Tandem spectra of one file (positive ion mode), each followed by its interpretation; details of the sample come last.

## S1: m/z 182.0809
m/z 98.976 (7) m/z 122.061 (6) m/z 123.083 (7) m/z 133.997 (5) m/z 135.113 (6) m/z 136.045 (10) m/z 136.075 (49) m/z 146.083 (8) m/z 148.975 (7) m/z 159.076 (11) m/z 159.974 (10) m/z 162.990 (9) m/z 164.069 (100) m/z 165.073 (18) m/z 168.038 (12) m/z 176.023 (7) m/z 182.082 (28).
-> Likely formula C9H11NO3 ([M+H]+, ion C9H12NO3+). A better scan would help confirm this. tR 133 s.
Peak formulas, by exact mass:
  136.075 = C8H10NO+ (CH2O2 lost)
  164.069 = C9H10NO2+ (H2O lost)
  182.082 = precursor

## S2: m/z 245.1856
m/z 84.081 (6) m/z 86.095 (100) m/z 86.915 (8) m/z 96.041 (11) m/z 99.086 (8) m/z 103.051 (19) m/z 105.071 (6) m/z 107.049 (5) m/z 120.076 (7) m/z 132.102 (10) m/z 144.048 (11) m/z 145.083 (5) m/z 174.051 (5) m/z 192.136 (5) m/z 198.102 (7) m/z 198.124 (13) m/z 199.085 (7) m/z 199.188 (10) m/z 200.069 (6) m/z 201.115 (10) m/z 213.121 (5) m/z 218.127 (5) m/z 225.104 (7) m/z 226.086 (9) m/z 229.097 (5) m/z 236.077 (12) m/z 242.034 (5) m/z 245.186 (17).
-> Likely formula C12H24N2O3 ([M+H]+, ion C12H25N2O3+). Likely class: Carboxylic acids and derivatives. tR 134 s.
Peak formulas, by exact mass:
  84.081 = C5H10N+
  86.095 = C5H12N+
  107.049 = C7H7O+
  192.136 = C12H18NO+ (2 H2O + NH3 lost)
  245.186 = precursor
Chance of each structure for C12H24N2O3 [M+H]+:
  0.22 Leucylleucine, CC(C)CC(N)C(=O)NC(CC(C)C)C(=O)O
  0.07 H-Leu-Ile-OH, CCC(C)C(NC(=O)C(N)CC(C)C)C(=O)O
  0.71 something else

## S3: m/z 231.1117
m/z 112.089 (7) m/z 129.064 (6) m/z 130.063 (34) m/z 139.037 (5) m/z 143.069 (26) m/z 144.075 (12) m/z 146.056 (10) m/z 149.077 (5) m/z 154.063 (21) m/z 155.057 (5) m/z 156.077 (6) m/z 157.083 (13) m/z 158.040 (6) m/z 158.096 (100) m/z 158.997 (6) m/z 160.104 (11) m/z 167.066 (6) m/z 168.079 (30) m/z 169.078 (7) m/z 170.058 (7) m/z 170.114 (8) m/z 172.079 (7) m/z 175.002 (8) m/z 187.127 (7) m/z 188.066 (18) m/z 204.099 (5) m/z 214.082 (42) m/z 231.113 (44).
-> Composition C13H15N2O2+; not identified further. A better scan would help confirm this. tR 135 s.

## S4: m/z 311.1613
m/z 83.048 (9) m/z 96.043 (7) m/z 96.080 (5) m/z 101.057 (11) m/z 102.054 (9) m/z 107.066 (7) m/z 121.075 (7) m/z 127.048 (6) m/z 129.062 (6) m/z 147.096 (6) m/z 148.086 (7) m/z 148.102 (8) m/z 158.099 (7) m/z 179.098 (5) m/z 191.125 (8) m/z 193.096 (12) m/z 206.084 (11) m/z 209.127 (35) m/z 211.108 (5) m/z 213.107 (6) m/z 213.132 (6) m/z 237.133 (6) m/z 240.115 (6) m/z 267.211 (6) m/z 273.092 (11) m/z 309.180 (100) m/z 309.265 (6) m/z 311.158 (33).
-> Low-mass fragments fit 148.086 C8H10N3+, 121.075 C7H9N2+, 102.054 C4H8NO2+, 96.080 C6H10N+. Formula: undetermined. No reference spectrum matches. tR 138 s.

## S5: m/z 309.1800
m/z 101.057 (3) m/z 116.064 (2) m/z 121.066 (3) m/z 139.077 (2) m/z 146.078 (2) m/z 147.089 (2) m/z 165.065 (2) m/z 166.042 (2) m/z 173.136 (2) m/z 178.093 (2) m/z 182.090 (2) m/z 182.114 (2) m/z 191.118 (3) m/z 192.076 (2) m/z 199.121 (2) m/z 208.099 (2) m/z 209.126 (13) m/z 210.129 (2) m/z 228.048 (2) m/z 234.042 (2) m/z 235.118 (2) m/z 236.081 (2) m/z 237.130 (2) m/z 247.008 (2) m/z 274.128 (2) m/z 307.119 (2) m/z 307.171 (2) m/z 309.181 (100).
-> Ion formula probably C16H25N2O4+. A better scan would help confirm this. tR 139 s.

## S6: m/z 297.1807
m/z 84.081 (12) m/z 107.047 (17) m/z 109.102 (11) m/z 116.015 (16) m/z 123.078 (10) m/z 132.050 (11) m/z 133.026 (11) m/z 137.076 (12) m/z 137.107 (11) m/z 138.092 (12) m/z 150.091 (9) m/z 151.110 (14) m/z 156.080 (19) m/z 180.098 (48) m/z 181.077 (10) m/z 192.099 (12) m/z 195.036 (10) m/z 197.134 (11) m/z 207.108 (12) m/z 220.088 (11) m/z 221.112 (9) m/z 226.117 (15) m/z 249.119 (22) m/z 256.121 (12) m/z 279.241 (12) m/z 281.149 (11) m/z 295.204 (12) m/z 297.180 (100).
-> Ion formula probably C15H25N2O4+. A better scan would help confirm this. Much of the strong signal is not assigned to this ion. tR 140 s.

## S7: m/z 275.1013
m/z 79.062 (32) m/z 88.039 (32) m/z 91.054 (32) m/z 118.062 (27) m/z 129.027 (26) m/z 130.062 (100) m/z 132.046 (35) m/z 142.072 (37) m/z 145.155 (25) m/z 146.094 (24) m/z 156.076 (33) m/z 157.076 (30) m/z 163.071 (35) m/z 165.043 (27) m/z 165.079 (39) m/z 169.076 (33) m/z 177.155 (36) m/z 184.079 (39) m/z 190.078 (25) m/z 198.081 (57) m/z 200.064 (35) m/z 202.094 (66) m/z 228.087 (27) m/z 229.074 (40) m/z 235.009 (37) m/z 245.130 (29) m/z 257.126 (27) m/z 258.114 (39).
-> Ion formula probably C14H15N2O4+. A better scan would help confirm this. tR 142 s.

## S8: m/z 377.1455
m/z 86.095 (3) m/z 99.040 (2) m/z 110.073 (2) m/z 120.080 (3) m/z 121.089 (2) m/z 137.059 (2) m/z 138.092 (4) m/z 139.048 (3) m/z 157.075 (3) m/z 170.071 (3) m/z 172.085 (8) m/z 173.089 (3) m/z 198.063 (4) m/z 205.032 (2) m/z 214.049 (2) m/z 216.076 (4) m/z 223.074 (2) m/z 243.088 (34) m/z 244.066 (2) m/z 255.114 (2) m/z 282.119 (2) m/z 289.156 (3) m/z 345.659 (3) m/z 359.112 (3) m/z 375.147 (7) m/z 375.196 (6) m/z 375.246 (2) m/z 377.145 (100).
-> [M+H]+ of C17H20N4O6, probably Riboflavin, Cc1cc2nc3c(=O)[nH]c(=O)nc-3n(CC(O)C(O)C(O)CO)c2cc1C. tR 143 s.
Peak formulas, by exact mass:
  86.095 = C5H12N+
  120.080 = C8H10N+
  137.059 = C8H9O2+
  157.075 = C10H9N2+
  170.071 = C10H8N3+
  172.085 = C10H10N3+
  198.063 = C8H10N2O4+•
  214.049 = C12H8NO3+
  216.076 = C11H10N3O2+
  223.074 = C15H11O2+
  377.145 = precursor
Chance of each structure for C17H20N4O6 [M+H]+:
  0.80 Riboflavin, Cc1cc2nc3c(=O)[nH]c(=O)nc-3n(CC(O)C(O)C(O)CO)c2cc1C
  0.07 Cc1cc2nc3[nH]c(=O)n(CC(O)C(O)C(O)CO)c(=O)c3nc2cc1C
  0.04 Cc1ccc2c(nc3c(=O)[nH]c(=O)nc-3n2CC(O)C(O)C(O)CO)c1C
  0.09 something else

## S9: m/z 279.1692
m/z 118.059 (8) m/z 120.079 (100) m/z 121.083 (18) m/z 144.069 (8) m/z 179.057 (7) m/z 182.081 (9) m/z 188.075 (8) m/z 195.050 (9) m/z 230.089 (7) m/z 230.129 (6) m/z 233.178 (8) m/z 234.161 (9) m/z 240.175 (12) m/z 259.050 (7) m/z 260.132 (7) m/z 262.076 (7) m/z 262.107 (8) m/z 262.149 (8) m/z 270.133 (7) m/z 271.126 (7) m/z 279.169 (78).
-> Likely formula C15H22N2O3 ([M+H]+, ion C15H23N2O3+). Likely class: Carboxylic acids and derivatives. A better scan would help confirm this. tR 144 s.
Peak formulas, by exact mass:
  120.079 = C8H10N+
  182.081 = C9H12NO3+ (C6H11N lost)
  279.169 = precursor
Chance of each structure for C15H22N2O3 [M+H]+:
  0.13 Phenylalanylisoleucine, CCC(C)C(NC(=O)C(N)Cc1ccccc1)C(=O)O
  0.03 H-Phe-Leu-OH, CC(C)CC(NC(=O)C(N)Cc1ccccc1)C(=O)O
  0.03 CC(C)(C)C(NC(=O)C(N)Cc1ccccc1)C(=O)O
  0.81 something else

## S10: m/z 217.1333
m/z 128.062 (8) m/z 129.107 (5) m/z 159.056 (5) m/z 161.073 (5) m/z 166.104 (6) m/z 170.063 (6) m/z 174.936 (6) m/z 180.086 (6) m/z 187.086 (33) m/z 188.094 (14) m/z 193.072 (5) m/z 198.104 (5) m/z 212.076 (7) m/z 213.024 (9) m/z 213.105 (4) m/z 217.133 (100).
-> Ion formula probably C13H17N2O+. tR 144 s.

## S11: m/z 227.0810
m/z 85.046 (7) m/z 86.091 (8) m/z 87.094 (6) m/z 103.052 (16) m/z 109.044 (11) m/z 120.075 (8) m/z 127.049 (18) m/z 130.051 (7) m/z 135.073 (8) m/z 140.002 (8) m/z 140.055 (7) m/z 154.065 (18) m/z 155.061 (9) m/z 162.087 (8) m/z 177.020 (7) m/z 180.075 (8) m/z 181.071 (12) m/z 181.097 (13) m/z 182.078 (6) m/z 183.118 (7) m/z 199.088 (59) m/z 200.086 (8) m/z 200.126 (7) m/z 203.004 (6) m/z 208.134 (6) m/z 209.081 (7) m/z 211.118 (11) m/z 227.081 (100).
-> Likely formula C13H10N2O2 ([M+H]+, ion C13H11N2O2+). tR 145 s.

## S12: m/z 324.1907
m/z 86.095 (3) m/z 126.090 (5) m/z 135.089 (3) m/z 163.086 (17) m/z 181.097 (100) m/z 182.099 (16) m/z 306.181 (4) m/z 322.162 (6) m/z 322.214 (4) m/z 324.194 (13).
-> Likely formula C16H25N3O4 ([M+H]+, ion C16H26N3O4+). A better scan would help confirm this. tR 147 s.
Peak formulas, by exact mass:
  126.090 = C7H12NO+
  163.086 = C9H11N2O+
  181.097 = C9H13N2O2+
  324.194 = precursor

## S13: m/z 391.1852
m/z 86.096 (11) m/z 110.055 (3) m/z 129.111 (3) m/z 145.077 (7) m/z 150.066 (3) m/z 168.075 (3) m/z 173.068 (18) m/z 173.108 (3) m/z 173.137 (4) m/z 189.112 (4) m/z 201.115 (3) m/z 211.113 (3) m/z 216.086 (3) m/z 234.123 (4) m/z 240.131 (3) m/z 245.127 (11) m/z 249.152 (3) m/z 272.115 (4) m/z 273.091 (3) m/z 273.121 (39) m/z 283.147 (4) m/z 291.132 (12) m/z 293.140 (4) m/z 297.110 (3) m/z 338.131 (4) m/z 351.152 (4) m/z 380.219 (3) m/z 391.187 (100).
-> Precursor loses C6H10O4 to 245.127. Low-mass fragments fit 86.096 C5H12N+. Commonly read as 86.096 (leucine or isoleucine immonium), though other structures fit. Formula: undetermined. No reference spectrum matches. tR 147 s.

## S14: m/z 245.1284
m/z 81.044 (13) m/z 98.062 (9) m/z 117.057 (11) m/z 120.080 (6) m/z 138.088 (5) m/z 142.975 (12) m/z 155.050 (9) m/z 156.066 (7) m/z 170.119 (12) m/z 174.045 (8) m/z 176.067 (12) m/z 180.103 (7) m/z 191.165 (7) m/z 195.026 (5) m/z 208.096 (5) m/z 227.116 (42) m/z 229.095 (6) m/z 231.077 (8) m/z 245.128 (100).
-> Composition C14H17N2O2+; not identified further. tR 147 s.

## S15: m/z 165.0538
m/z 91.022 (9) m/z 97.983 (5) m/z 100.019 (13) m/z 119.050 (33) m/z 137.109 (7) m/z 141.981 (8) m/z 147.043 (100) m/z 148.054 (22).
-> Composition C9H9O3+; not identified further. Likely class: Cinnamic acids and derivatives. A better scan would help confirm this. tR 147 s.
Peak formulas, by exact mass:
  147.043 = C9H7O2+ (H2O lost)

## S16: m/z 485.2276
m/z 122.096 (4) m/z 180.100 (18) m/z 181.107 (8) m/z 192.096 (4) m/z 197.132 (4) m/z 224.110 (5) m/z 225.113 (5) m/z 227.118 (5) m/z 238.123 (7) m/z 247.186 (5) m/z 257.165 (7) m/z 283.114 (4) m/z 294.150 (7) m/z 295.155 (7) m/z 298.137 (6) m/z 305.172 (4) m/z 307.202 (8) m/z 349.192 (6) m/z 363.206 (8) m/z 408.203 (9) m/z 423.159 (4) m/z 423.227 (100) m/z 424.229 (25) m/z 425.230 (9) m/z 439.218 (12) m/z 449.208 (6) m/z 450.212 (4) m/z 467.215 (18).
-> Precursor loses H2O to 467.215, CH2O2 to 439.218. Formula: undetermined. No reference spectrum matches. tR 148 s.

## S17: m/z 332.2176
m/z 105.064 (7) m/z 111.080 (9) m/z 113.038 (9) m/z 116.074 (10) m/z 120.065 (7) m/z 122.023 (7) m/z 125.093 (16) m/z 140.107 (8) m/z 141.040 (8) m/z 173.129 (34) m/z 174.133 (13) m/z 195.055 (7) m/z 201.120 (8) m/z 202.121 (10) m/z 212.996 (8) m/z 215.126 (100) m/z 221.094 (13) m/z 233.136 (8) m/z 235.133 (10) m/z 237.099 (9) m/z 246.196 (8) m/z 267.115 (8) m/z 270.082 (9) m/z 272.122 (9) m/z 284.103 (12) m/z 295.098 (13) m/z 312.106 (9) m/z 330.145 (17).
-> Ion formula probably C15H30N3O5+. tR 148 s.
Peak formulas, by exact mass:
  105.064 = C3H9N2O2+
  111.080 = C7H11O+
  113.038 = C9H5+
  120.065 = C4H10NO3+
  122.023 = C6H4NO2+
  140.107 = C8H14NO+
  173.129 = C8H17N2O2+
  202.121 = C13H16NO+
  215.126 = C11H19O4+
  235.133 = C14H19O3+ (CH11N3O2 lost)
Chance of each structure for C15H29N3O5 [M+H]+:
  0.07 Ser-Leu-Leu, CC(C)CC(NC(=O)C(CC(C)C)NC(=O)C(N)CO)C(=O)O
  0.06 Thr-Val-Leu, CC(C)CC(NC(=O)C(NC(=O)C(N)C(C)O)C(C)C)C(=O)O
  0.05 Ser-Ile-Leu, CCC(C)C(NC(=O)C(N)CO)C(=O)NC(CC(C)C)C(=O)O
  0.04 Ser-Ile-Ile, CCC(C)C(NC(=O)C(NC(=O)C(N)CO)C(C)CC)C(=O)O
  0.78 something else

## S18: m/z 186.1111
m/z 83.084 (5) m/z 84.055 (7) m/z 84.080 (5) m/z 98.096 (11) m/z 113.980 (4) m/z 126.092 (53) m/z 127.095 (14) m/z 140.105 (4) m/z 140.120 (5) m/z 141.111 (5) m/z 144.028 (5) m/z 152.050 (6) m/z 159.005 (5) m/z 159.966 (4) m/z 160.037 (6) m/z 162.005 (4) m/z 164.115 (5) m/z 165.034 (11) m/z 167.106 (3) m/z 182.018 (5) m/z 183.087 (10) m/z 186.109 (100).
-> Low-mass fragments fit 98.096 C6H12N+, 84.080 C5H10N+. Formula: undetermined. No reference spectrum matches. tR 150 s.

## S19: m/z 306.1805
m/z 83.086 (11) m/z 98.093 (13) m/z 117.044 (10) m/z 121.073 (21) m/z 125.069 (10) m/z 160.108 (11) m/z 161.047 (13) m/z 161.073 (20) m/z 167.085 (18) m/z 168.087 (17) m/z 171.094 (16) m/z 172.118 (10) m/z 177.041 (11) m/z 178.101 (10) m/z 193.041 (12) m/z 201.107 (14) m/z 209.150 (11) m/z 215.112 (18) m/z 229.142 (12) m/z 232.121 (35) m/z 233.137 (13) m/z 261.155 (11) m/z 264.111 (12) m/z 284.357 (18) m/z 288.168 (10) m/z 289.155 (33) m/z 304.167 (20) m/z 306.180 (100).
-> Ion formula probably C16H24N3O3+. tR 152 s.

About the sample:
Species: Homo sapiens
Acquired on: maXis
Clinical group: healthy
Material: feces
Extract: methanol-water (1:1)
Method: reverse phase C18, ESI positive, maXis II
Dataset: twin study
